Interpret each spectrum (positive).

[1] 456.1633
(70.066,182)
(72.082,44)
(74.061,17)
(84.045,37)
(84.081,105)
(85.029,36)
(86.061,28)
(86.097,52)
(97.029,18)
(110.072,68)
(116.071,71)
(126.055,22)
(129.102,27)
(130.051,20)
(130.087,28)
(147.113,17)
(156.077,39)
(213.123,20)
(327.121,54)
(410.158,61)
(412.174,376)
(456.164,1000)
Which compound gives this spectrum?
Ion C20H22N7O6+, likely [M+H]+ of C20H21N7O6; structure open. Estimated probability 0.78. Observed at 7.7 min.
Peak assignments: m/z 456.164 C20H22N7O6+ precursor; m/z 412.174 C19H22N7O4+ (loss of CO2); m/z 410.158 C19H20N7O4+ (loss of CH2O2); m/z 327.121 C15H15N6O3+ (loss of C5H7NO3); m/z 213.123 C10H17N2O3+; m/z 156.077 C6H10N3O2+; m/z 147.113 C6H15N2O2+; m/z 130.087 C6H12NO2+; m/z 130.051 C5H8NO3+; m/z 129.102 C6H13N2O+; m/z 126.055 C6H8NO2+; m/z 116.071 C5H10NO2+; m/z 110.072 C5H8N3+; m/z 97.029 C5H5O2+; m/z 86.097 C5H12N+; m/z 86.061 C4H8NO+; m/z 85.029 C4H5O2+; m/z 84.081 C5H10N+; m/z 84.045 C4H6NO+; m/z 74.061 C3H8NO+; m/z 72.082 C4H10N+; m/z 70.066 C4H8N+

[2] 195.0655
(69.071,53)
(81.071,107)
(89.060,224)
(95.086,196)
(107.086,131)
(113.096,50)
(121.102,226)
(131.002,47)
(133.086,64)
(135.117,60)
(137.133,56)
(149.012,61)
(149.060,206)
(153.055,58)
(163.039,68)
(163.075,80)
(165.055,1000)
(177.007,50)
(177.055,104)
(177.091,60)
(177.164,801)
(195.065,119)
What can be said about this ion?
Ion C10H11O4+, likely [M+H]+ of C10H10O4; structure open. Estimated probability 0.76. Observed at 7.7 min.
Peak assignments: m/z 195.065 C10H11O4+ precursor; m/z 177.055 C10H9O3+ (loss of H2O); m/z 165.055 C9H9O3+ (loss of CH2O); m/z 163.039 C9H7O3+ (loss of CH4O); m/z 153.055 C8H9O3+ (loss of C2H2O); m/z 149.060 C9H9O2+ (loss of CH2O2); m/z 107.086 C8H11+ (loss of C2O4); m/z 95.086 C7H11+ (loss of C3O4); m/z 81.071 C6H9+ (loss of C4H2O4)

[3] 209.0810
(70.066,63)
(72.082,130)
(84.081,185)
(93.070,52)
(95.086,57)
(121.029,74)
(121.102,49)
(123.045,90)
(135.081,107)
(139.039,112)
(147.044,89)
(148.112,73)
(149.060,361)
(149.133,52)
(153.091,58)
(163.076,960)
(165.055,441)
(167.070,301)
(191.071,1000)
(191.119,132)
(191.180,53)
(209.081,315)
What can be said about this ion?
Mass differences fit H2O to 191.071, C2H2O to 167.070, CH2O2 to 163.076, C2H4O2 to 149.060. Small ions: 135.081 C9H11O+, 123.045 C7H7O2+, 95.086 C7H11+, 93.070 C7H9+, 72.082 C4H10N+, 70.066 C4H8N+. Observed at 7.7 min.

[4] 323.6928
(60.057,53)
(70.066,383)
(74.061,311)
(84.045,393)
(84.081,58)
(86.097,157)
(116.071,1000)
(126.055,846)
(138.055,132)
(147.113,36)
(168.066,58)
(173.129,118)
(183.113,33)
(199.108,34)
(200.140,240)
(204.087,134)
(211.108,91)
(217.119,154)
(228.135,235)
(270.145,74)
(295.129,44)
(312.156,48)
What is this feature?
Small ions: 116.071 C5H10NO2+, 86.097 C5H12N+, 84.081 C5H10N+, 84.045 C4H6NO+, 74.061 C3H8NO+, 70.066 C4H8N+. Observed at 7.8 min.

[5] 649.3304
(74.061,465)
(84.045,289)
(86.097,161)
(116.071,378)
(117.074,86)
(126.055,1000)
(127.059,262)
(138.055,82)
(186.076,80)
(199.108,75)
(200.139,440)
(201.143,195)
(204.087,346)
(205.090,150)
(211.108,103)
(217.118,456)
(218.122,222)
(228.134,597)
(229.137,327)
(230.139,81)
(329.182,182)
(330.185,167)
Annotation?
Ion formula probably C27H47N6O12+. The selected precursor is its M+2 isotope peak. Estimated probability 0.56. Observed at 7.9 min.

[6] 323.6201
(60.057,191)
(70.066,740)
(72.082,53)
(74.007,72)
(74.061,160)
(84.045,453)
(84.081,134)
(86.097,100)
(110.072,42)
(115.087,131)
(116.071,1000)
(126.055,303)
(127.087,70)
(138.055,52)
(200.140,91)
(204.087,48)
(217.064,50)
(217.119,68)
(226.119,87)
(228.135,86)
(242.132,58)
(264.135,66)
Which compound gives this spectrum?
Small ions: 116.071 C5H10NO2+, 115.087 C5H11N2O+, 86.097 C5H12N+, 84.081 C5H10N+, 84.045 C4H6NO+, 74.061 C3H8NO+, 72.082 C4H10N+, 70.066 C4H8N+. Observed at 8.0 min.

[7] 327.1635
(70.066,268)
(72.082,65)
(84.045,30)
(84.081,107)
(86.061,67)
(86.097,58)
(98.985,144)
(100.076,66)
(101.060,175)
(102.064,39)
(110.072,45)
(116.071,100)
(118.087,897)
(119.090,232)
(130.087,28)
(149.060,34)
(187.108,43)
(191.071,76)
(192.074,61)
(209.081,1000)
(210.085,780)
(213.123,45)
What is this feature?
The ion is C16H24NO6+. The selected precursor is its M+1 isotope peak. Estimated probability 0.91. Observed at 8.0 min.

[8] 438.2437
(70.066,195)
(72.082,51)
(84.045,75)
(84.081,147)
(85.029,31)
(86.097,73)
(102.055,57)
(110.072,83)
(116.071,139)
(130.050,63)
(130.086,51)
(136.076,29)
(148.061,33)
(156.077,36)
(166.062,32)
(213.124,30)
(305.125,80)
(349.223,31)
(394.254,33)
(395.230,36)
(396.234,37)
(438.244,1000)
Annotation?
Mass differences fit C2H2O to 396.234. Small ions: 156.077 C6H10N3O2+, 130.050 C5H8NO3+, 116.071 C5H10NO2+, 110.072 C5H8N3+, 102.055 C4H8NO2+, 86.097 C5H12N+, 85.029 C4H5O2+, 84.081 C5H10N+, 84.045 C4H6NO+, 72.082 C4H10N+, 70.066 C4H8N+. Observed at 8.0 min.

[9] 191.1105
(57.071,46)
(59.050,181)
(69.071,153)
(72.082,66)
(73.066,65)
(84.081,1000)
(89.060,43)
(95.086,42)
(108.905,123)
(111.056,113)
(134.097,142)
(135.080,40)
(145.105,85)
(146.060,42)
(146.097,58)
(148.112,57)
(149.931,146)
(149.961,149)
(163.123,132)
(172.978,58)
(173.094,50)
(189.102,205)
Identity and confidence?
Small ions: 73.066 C4H9O+, 69.071 C5H9+, 59.050 C3H7O+. Observed at 8.1 min.

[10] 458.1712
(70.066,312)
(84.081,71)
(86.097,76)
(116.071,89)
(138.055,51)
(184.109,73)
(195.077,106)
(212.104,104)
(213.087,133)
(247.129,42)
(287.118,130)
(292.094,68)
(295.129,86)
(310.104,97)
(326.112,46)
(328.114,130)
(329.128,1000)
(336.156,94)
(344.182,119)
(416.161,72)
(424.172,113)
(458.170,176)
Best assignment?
Mass differences fit C5H7NO3 to 329.128. Small ions: 116.071 C5H10NO2+, 86.097 C5H12N+, 84.081 C5H10N+, 70.066 C4H8N+. Observed at 8.1 min.

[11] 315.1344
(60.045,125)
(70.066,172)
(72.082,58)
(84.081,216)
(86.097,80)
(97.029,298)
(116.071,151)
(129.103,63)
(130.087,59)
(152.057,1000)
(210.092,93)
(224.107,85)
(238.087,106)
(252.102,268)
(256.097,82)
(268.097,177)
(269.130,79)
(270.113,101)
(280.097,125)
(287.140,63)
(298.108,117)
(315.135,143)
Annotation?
Ion formula probably C17H19N2O4+. Estimated probability 0.59. Observed at 8.2 min.
Peak assignments: m/z 315.135 C17H19N2O4+ precursor; m/z 298.108 C17H16NO4+ (loss of NH3); m/z 287.140 C16H19N2O3+ (loss of CO); m/z 280.097 C17H14NO3+ (loss of H2O + NH3); m/z 270.113 C16H16NO3+ (loss of CH3NO); m/z 269.130 C16H17N2O2+ (loss of CH2O2); m/z 268.097 C16H14NO3+ (loss of CH5NO); m/z 256.097 C15H14NO3+ (loss of C2H5NO); m/z 252.102 C16H14NO2+ (loss of CH5NO2); m/z 238.087 C15H12NO2+ (loss of C2H7NO2); m/z 224.107 C15H14NO+ (loss of C2H5NO3); m/z 210.092 C14H12NO+ (loss of C3H7NO3); m/z 130.087 C6H12NO2+ (loss of C11H7NO2); m/z 129.103 C6H13N2O+ (loss of C11H6O3); m/z 116.071 C5H10NO2+ (loss of C12H9NO2); m/z 97.029 C5H5O2+; m/z 86.097 C5H12N+; m/z 84.081 C5H10N+; m/z 72.082 C4H10N+; m/z 70.066 C4H8N+; m/z 60.045 C2H6NO+

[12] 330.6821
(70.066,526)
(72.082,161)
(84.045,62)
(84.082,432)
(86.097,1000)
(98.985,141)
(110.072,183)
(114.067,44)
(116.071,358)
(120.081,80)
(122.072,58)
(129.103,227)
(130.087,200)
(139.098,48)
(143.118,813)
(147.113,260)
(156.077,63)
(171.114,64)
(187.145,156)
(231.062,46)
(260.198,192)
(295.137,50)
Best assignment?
Small ions: 130.087 C6H12NO2+, 129.103 C6H13N2O+, 122.072 C6H8N3+, 120.081 C8H10N+, 116.071 C5H10NO2+, 110.072 C5H8N3+, 86.097 C5H12N+, 84.082 C5H10N+, 84.045 C4H6NO+, 72.082 C4H10N+, 70.066 C4H8N+. Observed at 8.2 min.

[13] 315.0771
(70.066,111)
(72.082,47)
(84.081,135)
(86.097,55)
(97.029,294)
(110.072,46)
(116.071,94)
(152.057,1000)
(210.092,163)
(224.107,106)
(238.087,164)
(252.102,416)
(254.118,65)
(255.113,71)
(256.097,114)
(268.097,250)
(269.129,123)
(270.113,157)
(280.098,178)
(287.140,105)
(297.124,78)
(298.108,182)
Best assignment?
Small ions: 116.071 C5H10NO2+, 97.029 C5H5O2+, 86.097 C5H12N+, 84.081 C5H10N+, 70.066 C4H8N+. Observed at 8.2 min.

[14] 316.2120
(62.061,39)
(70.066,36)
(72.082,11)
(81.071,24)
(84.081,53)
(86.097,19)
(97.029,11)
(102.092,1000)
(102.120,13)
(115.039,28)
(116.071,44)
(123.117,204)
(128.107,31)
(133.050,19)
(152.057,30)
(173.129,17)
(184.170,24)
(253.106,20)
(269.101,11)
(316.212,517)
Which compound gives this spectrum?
Ion C16H30NO5+, likely [M+H]+ of C16H29NO5; structure open. Likely class: Fatty Acyls. Estimated probability 0.89. Observed at 8.2 min.
Peak assignments: m/z 316.212 C16H30NO5+ precursor; m/z 123.117 C9H15+ (loss of C7H15NO5); m/z 116.071 C5H10NO2+; m/z 102.092 C5H12NO+; m/z 84.081 C5H10N+
Ranked candidates for C16H29NO5 [M+H]+: 0.11 COC(=O)CCC(=O)OCCN1C(C)(C)CC(O)CC1(C)C; 0.03 CC1(C)CC(OC(=O)CCCC(=O)O)CC(C)(C)N1CCO (in silico); 0.03 COC(=O)CCC(=O)OC1CC(C)(C)N(CCO)C(C)(C)C1 (in silico); 0.83 not listed

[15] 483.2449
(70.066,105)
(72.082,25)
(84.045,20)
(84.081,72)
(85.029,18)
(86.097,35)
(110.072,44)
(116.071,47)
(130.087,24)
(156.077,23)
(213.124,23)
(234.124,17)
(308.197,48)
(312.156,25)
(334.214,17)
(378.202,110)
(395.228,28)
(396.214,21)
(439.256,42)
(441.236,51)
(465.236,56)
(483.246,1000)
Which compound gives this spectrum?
Mass differences fit H2O to 465.236, C2H2O to 441.236, CO2 to 439.256. Small ions: 156.077 C6H10N3O2+, 116.071 C5H10NO2+, 110.072 C5H8N3+, 86.097 C5H12N+, 85.029 C4H5O2+, 84.081 C5H10N+, 84.045 C4H6NO+, 72.082 C4H10N+, 70.066 C4H8N+. Candidate ion formulas, none certain: C22H35N4O8+ (score 0.42, explains 100%). Observed at 8.2 min.

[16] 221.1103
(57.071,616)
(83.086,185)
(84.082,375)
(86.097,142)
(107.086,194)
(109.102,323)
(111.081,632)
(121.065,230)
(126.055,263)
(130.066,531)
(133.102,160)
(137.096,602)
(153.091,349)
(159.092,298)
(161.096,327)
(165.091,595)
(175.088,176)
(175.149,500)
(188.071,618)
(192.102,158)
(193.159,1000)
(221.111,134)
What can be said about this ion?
Small ions: 159.092 C10H11N2+, 133.102 C10H13+, 130.066 C9H8N+, 109.102 C8H13+, 107.086 C8H11+, 84.082 C5H10N+, 83.086 C6H11+, 57.071 C4H9+. Observed at 8.2 min.

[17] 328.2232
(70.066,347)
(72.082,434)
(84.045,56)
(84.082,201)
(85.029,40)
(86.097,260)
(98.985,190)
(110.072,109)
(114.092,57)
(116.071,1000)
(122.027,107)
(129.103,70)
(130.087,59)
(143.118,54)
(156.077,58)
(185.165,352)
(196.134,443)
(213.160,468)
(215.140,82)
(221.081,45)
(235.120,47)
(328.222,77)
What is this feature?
Ion C16H30N3O4+, likely [M+H]+ of C16H29N3O4; structure open. Likely class: Carboxylic acids and derivatives. Estimated probability 0.83. Observed at 8.2 min.
Peak assignments: m/z 328.222 C16H30N3O4+ precursor; m/z 215.140 C10H19N2O3+ (loss of C6H11NO); m/z 213.160 C11H21N2O2+ (loss of C5H9NO2); m/z 196.134 C11H18NO2+ (loss of C5H12N2O2); m/z 185.165 C10H21N2O+ (loss of C6H9NO3); m/z 156.077 C6H10N3O2+ (loss of C10H20O2); m/z 143.118 C7H15N2O+ (loss of C9H15NO3); m/z 130.087 C6H12NO2+ (loss of C10H18N2O2); m/z 129.103 C6H13N2O+ (loss of C10H17NO3); m/z 116.071 C5H10NO2+; m/z 114.092 C6H12NO+; m/z 110.072 C5H8N3+; m/z 86.097 C5H12N+; m/z 84.082 C5H10N+; m/z 84.045 C4H6NO+; m/z 72.082 C4H10N+; m/z 70.066 C4H8N+
Ranked candidates for C16H29N3O4 [M+H]+: 0.15 Leu-Val-Pro, CC(C)CC(N)C(=O)NC(C(=O)N1CCCC1C(=O)O)C(C)C; 0.11 Ile-Val-Pro, CCC(C)C(N)C(=O)NC(C(=O)N1CCCC1C(=O)O)C(C)C; 0.08 Val-Leu-Pro, CC(C)CC(NC(=O)C(N)C(C)C)C(=O)N1CCCC1C(=O)O; 0.08 Val-Ile-Pro, CCC(C)C(NC(=O)C(N)C(C)C)C(=O)N1CCCC1C(=O)O; 0.58 not listed

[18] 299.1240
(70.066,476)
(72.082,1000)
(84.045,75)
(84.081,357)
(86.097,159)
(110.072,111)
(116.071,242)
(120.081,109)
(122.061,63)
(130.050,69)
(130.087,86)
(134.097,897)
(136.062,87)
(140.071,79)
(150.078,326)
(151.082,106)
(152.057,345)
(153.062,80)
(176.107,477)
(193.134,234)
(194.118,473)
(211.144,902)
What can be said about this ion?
Small ions: 136.062 C5H6N5+, 134.097 C9H12N+, 130.050 C5H8NO3+, 122.061 C7H8NO+, 120.081 C8H10N+, 116.071 C5H10NO2+, 110.072 C5H8N3+, 86.097 C5H12N+, 84.081 C5H10N+, 84.045 C4H6NO+, 72.082 C4H10N+, 70.066 C4H8N+. Candidate ion formulas, none certain: C13H19N2O6+ (score 0.43, explains 77%). Observed at 8.2 min.

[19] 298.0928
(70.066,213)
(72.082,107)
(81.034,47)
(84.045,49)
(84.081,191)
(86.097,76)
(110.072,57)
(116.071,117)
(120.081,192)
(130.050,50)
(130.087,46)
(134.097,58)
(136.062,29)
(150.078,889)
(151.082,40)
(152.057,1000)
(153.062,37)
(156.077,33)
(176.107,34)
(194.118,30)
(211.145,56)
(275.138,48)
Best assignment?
Small ions: 134.097 C9H12N+, 120.081 C8H10N+, 116.071 C5H10NO2+, 110.072 C5H8N3+, 86.097 C5H12N+, 84.081 C5H10N+, 72.082 C4H10N+, 70.066 C4H8N+. Observed at 8.3 min.

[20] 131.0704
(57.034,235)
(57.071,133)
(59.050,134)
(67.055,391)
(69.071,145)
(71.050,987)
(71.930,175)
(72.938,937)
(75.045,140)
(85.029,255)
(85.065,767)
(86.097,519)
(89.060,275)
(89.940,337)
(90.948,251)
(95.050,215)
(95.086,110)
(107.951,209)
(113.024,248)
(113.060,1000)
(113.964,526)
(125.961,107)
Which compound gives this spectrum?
Mass differences fit H2O to 113.060, CH2O2 to 85.065, C2H4O2 to 71.050, CH2O2 + H2O to 67.055. Small ions: 113.060 C6H9O2+, 89.060 C4H9O2+, 85.065 C5H9O+, 85.029 C4H5O2+, 75.045 C3H7O2+, 71.050 C4H7O+, 69.071 C5H9+, 67.055 C5H7+, 59.050 C3H7O+, 57.071 C4H9+, 57.034 C3H5O+. Observed at 8.3 min.

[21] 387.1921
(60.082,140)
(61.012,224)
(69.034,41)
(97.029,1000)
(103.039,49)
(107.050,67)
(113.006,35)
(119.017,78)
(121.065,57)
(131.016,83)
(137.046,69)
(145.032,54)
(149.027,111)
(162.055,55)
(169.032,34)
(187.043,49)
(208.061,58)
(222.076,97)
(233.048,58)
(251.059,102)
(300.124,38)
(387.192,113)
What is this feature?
Ion formula probably C21H27N2O5+. Estimated probability 0.68. Observed at 8.4 min.
Peak assignments: m/z 387.192 C21H27N2O5+ precursor; m/z 222.076 C11H12NO4+ (loss of C10H15NO); m/z 208.061 C10H10NO4+ (loss of C11H17NO); m/z 162.055 C9H8NO2+; m/z 121.065 C8H9O+; m/z 107.050 C7H7O+; m/z 103.039 C4H7O3+; m/z 97.029 C5H5O2+; m/z 69.034 C4H5O+; m/z 60.082 C3H10N+
Ranked candidates for C21H26N2O5 [M+H]+: 0.26 Olodaterol, COc1ccc(CC(C)(C)NCC(O)c2cc(O)cc3c2OCC(=O)N3)cc1; 0.74 not listed

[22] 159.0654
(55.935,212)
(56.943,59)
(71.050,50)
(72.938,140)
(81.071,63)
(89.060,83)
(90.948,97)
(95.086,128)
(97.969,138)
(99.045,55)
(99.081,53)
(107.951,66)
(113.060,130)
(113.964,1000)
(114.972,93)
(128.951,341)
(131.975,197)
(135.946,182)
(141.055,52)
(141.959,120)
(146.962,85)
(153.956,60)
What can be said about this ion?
Ion C7H11O4+, likely [M+H]+ of C7H10O4; structure open. Some main peaks are unassigned, so the spectrum may be mixed. Observed at 8.4 min.

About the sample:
Source: Mus musculus
MS platform: Q-Exactive
Study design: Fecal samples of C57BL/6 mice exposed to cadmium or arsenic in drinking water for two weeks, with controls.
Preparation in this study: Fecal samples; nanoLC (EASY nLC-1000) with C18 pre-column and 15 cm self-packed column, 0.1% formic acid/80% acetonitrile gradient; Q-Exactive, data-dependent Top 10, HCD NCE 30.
Time: 2 weeks exposure
Method: nanoLC Q-Exactive positive DDA
Strain: C57BL/6
Material: feces
Medium: drinking water
Data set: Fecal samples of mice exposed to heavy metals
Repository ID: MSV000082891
